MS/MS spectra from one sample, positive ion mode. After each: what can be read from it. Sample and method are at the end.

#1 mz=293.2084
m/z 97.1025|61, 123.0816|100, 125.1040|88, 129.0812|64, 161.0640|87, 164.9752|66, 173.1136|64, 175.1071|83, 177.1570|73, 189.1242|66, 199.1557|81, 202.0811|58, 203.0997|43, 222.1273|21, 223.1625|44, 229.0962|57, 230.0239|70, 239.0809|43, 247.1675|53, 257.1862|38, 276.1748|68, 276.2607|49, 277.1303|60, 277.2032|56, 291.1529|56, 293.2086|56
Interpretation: Mass differences fit 2 H2O to 257.1862, C2H6O to 247.1675. Small ions: 97.1025 C7H13+. Formula: undetermined. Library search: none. Eluted at 3.5 min.

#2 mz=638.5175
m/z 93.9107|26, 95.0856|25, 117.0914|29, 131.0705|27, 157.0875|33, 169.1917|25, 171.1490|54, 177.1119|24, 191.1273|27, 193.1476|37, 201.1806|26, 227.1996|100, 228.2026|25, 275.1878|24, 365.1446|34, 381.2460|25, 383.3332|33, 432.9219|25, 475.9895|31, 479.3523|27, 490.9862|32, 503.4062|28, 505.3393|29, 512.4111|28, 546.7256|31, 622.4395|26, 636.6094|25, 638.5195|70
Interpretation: Small ions: 95.0856 C7H11+. Formula: undetermined. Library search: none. Eluted at 8.9 min.

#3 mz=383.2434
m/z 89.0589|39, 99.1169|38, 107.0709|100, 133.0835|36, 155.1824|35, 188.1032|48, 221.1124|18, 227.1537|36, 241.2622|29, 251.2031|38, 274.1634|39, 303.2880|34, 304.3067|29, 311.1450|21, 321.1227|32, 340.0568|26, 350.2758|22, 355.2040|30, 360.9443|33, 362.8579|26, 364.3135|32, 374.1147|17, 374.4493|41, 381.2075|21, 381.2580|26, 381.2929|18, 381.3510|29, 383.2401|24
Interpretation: Mass differences fit SO3 to 303.2880, C5H8O4 to 251.2031. Small ions: 99.1169 C7H15+, 89.0589 C4H9O2+. Commonly read as 89.0589 (polyethylene glycol unit), though other structures fit. Formula: undetermined. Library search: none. Eluted at 7.0 min.

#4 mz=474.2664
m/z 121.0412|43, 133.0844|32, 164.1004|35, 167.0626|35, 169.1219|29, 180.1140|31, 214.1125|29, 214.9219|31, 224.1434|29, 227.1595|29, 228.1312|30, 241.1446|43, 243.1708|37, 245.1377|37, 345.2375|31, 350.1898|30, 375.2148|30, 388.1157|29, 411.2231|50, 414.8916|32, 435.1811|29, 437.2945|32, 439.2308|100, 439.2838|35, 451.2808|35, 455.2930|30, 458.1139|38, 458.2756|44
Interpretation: Mass differences fit H2O + NH3 to 439.2308. Formula: undetermined. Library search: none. Eluted at 4.6 min.

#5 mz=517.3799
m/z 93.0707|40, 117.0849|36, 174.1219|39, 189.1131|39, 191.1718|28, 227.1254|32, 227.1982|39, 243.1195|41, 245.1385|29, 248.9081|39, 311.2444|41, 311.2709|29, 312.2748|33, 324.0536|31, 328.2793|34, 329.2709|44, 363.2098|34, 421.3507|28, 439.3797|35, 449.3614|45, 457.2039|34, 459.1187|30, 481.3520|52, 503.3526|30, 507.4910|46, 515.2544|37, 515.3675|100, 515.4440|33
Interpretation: Small ions: 174.1219 C7H16N3O2+, 93.0707 C7H9+. Formula: undetermined. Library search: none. Eluted at 6.4 min.

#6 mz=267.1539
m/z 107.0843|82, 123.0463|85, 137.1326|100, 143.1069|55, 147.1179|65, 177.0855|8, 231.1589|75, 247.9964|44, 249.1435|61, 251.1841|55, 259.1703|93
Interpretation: Mass differences fit H2O to 249.1435. Small ions: 137.1326 C10H17+. Formula: undetermined. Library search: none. Eluted at 4.8 min.

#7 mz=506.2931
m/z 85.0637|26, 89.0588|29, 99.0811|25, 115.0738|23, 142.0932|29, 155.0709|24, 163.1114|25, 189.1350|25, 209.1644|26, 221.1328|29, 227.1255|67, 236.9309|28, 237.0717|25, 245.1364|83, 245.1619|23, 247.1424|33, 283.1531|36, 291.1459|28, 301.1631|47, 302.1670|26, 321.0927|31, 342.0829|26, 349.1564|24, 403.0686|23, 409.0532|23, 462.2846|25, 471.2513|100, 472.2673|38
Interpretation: Small ions: 89.0588 C4H9O2+. Commonly read as 89.0588 (polyethylene glycol unit), though other structures fit. Formula: undetermined. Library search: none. Eluted at 4.5 min.

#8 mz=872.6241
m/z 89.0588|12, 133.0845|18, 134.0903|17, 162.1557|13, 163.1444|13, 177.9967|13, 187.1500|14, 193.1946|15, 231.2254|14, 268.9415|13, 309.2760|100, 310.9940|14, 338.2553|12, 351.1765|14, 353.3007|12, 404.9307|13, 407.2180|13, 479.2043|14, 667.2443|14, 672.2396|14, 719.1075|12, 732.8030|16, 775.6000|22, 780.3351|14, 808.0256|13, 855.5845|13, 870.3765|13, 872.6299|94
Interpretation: Small ions: 89.0588 C4H9O2+. Formula: undetermined. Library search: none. Eluted at 7.8 min.

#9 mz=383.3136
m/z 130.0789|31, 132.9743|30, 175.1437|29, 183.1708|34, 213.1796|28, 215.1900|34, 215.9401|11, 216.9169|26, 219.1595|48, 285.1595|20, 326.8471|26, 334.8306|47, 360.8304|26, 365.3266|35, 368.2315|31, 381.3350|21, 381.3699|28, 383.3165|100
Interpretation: Ion formula probably C23H43O4+. Possibly formed in the source. Much of the strong signal is not assigned to this ion. Eluted at 8.4 min.

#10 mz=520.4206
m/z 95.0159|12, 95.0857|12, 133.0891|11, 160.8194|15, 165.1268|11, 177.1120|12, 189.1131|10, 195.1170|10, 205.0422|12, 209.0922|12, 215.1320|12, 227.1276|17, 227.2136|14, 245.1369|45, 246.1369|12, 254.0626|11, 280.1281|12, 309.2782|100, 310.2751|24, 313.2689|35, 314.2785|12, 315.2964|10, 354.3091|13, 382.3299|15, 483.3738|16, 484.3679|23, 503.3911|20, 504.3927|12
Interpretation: Mass differences fit NH3 to 503.3911. Small ions: 95.0857 C7H11+. Formula: undetermined. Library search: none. Eluted at 8.0 min.

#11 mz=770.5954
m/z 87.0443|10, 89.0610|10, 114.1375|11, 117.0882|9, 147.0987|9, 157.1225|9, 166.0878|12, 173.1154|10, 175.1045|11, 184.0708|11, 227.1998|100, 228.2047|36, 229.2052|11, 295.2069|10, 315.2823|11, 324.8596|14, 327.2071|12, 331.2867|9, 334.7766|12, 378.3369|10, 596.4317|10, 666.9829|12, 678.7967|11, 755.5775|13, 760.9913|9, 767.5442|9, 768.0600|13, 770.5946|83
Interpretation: Small ions: 89.0610 C4H9O2+, 87.0443 C4H7O2+. Formula: undetermined. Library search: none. Eluted at 8.7 min.

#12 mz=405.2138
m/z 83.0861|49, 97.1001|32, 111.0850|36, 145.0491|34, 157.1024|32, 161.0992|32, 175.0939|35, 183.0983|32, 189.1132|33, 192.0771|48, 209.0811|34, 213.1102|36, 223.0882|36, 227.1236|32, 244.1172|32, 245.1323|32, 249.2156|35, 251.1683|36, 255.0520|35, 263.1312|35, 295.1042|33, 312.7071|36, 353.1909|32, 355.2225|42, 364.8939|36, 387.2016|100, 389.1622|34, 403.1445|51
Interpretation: Mass differences fit H2O to 387.2016. Small ions: 97.1001 C7H13+, 83.0861 C6H11+. Formula: undetermined. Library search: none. Eluted at 4.0 min.

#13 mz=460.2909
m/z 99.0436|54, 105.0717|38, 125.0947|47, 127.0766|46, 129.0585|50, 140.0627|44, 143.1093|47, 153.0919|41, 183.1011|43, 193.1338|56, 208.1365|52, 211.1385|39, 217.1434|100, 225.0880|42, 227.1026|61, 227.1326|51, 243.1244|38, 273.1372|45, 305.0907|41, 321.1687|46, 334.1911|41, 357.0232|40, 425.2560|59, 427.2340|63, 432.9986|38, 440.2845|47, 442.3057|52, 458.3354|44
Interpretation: Mass differences fit HF to 440.2845, H2O + NH3 to 425.2560. Small ions: 127.0766 C7H11O2+. Formula: undetermined. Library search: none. Eluted at 4.7 min.

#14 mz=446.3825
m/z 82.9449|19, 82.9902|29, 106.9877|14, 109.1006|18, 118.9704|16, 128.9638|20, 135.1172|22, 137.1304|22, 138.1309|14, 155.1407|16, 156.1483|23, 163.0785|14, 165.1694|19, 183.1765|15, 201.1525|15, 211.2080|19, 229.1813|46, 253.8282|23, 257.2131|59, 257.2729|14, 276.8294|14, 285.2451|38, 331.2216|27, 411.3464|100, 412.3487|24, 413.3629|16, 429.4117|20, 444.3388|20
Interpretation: Ion formula probably C25H52NO5+. Much of the strong signal is not assigned to this ion. Eluted at 8.9 min.

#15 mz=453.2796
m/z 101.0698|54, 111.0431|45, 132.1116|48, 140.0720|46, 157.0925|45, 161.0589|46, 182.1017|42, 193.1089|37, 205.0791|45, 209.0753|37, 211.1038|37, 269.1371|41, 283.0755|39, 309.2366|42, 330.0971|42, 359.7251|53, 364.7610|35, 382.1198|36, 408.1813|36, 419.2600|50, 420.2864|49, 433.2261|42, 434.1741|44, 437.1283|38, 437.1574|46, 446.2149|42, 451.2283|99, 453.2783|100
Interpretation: Small ions: 132.1116 C5H14N3O+, 101.0698 C4H9N2O+. Formula: undetermined. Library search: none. Eluted at 3.5 min.

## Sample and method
Sample origin: Homo sapiens
Mass spectrometer: maXis
Sample metadata: material: skin swab, Arm; clinical group: healthy; time: week 9; method: C18 positive ESI, maXis Q-TOF; treatment: personal products resumed
Study: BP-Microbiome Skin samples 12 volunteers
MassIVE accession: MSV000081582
